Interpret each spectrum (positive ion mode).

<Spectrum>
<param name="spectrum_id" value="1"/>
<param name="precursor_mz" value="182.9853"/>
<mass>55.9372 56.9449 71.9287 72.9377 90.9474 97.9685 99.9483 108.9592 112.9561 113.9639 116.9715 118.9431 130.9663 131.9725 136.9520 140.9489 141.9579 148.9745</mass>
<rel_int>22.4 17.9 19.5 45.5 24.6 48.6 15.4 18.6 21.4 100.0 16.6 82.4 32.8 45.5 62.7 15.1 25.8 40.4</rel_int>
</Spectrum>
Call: Likely inorganic or metal-containing ion. Confidence 0.80. RT 12.5 min.

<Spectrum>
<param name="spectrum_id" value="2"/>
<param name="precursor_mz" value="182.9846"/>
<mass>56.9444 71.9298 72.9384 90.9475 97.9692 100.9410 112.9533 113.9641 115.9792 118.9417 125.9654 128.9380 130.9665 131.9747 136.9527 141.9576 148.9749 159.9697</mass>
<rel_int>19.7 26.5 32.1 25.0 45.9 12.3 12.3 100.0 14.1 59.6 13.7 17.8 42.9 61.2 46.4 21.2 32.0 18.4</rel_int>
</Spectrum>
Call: Likely inorganic or metal-containing ion. Confidence 0.80. RT 12.5 min.

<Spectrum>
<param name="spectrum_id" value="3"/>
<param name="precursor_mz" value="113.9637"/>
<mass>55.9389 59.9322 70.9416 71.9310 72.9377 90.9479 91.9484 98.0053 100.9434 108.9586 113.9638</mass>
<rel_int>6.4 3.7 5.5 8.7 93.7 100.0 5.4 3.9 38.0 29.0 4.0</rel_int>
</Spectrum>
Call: Likely inorganic or metal-containing ion. Confidence 0.80. RT 12.3 min.

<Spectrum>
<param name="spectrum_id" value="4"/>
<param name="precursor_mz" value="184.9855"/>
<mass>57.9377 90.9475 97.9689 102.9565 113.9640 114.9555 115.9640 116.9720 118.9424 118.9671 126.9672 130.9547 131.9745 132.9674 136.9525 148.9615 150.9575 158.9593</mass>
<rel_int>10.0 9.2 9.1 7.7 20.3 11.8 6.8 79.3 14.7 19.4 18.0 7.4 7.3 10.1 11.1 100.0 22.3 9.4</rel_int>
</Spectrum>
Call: Likely inorganic or metal-containing ion. Confidence 0.80. RT 12.2 min.

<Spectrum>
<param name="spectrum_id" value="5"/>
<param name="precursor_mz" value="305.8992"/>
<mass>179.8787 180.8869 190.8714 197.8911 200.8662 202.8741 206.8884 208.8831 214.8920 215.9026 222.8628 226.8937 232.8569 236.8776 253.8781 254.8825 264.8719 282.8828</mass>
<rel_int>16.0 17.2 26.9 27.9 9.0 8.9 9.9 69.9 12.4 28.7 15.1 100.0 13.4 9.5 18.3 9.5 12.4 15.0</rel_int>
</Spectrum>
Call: Likely inorganic or metal-containing ion. Confidence 0.80. RT 12.3 min.

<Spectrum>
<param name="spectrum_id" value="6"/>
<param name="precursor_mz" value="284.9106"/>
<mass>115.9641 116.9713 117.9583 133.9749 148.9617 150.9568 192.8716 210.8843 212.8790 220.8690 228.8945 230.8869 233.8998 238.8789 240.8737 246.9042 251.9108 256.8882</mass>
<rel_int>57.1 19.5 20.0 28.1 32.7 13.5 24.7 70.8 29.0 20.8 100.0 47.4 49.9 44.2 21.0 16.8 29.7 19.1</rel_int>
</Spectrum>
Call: Likely inorganic or metal-containing ion. Confidence 0.80. RT 10.9 min.

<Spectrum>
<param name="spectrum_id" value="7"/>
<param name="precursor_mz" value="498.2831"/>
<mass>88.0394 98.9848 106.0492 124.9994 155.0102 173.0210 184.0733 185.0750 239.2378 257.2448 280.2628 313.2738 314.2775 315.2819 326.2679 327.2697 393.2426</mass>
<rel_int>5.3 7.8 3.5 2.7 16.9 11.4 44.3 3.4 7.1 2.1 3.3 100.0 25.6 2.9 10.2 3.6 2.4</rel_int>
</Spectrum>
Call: Probably LPS 16:0, C22H44NO9P, as [M+H]+. Confidence 0.74. RT 6.3 min.
Peak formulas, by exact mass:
  326.2679 C19H36NO3+
  313.2738 C19H37O3+
  184.0733 C5H15NO4P+
  173.0210 C3H10O6P+
  155.0102 C3H8O5P+
  98.9848 H4O4P+
  88.0394 C3H6NO2+

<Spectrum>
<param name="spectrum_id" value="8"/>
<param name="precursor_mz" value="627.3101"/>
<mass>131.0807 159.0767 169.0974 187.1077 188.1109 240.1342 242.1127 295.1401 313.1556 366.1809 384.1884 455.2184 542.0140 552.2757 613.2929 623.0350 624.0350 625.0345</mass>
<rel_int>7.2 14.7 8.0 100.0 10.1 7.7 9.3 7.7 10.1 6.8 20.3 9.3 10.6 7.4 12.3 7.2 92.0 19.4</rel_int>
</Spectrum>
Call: Low-mass fragments fit 169.0974 C8H13N2O2+, 159.0767 C6H11N2O3+. No formula scored well. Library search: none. RT 2.6 min.

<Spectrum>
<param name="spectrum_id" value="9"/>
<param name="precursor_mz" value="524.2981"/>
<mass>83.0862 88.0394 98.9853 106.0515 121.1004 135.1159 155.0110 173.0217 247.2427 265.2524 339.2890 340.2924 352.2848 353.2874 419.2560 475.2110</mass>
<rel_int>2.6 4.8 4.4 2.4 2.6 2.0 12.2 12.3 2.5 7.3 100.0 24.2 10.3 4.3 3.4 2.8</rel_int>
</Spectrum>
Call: A weak lead: LPS 18:1, C24H46NO9P, [M+H]+. Confidence 0.66. RT 6.5 min.
Peak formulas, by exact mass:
  352.2848 C21H38NO3+
  339.2890 C21H39O3+
  265.2524 C18H33O+
  173.0217 C3H10O6P+
  155.0110 C3H8O5P+
  88.0394 C3H6NO2+

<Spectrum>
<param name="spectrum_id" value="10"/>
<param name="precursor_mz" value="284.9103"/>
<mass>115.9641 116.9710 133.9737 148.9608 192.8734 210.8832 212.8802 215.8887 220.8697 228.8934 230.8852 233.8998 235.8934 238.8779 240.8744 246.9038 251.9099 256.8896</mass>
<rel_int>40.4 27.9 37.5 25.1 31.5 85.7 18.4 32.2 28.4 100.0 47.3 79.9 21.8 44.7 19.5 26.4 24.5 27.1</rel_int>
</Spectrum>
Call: Likely inorganic or metal-containing ion. Confidence 0.80. RT 10.4 min.

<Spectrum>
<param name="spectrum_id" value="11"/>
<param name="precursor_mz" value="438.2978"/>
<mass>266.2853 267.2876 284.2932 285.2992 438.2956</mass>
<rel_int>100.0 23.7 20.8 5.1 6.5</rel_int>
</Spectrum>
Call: Ion formula C21H45NO6P+; adduct and structure open. RT 6.5 min.

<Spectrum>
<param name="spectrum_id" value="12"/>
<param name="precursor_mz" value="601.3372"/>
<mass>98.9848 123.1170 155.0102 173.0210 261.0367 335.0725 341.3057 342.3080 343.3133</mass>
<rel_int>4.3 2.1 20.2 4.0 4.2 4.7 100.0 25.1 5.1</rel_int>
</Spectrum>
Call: Probably LPI 18:0, C27H53O12P, as [M+H]+. Confidence 0.78. RT 6.9 min.
Peak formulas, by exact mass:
  341.3057 C21H41O3+
  335.0725 C9H20O11P+
  261.0367 C6H14O9P+
  173.0210 C3H10O6P+
  155.0102 C3H8O5P+
  98.9848 H4O4P+

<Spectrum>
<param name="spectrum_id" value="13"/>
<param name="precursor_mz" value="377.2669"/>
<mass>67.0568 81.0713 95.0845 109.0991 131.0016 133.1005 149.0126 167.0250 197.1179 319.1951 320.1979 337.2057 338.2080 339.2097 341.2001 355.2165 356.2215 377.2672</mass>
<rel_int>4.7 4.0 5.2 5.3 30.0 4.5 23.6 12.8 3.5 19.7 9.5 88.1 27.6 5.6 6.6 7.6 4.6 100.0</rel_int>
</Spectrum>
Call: Best ion formula, uncertain: C21H38NaO4+. Another ion of the same compound would help confirm this. Much of the strong signal is not assigned to this ion. RT 7.6 min.

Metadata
Sample origin: Mus musculus
Instrument: impact
Study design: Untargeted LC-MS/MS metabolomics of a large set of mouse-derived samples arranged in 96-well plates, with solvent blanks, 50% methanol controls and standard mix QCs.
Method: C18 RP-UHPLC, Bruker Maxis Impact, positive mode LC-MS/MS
